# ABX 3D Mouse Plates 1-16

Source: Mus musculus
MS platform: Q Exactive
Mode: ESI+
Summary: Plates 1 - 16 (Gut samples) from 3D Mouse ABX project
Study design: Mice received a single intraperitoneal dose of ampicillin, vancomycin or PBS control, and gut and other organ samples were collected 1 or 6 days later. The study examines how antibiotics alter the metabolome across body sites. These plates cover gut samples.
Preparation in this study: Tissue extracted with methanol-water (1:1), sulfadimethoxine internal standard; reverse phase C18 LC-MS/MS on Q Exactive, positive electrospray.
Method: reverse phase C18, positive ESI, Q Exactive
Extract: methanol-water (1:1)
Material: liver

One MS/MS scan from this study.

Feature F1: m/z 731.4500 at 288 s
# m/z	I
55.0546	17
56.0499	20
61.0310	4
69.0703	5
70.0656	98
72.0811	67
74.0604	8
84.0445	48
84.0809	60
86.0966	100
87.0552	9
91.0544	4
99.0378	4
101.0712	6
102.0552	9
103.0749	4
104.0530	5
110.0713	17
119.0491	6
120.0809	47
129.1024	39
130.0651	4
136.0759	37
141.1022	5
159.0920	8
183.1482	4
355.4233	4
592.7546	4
Small ions: 159.0920 C10H11N2+, 136.0759 C8H10NO+, 129.1024 C6H13N2O+, 120.0809 C8H10N+, 110.0713 C5H8N3+, 102.0552 C4H8NO2+, 101.0712 C4H9N2O+, 87.0552 C3H7N2O+, 86.0966 C5H12N+, 84.0809 C5H10N+, 84.0445 C4H6NO+, 74.0604 C3H8NO+, 72.0811 C4H10N+, 70.0656 C4H8N+, 56.0499 C3H6N+, 55.0546 C4H7+. Commonly read as 136.0759 (tyrosine immonium), 120.0809 (phenylalanine immonium), 110.0713 (histidine immonium), though other structures fit.
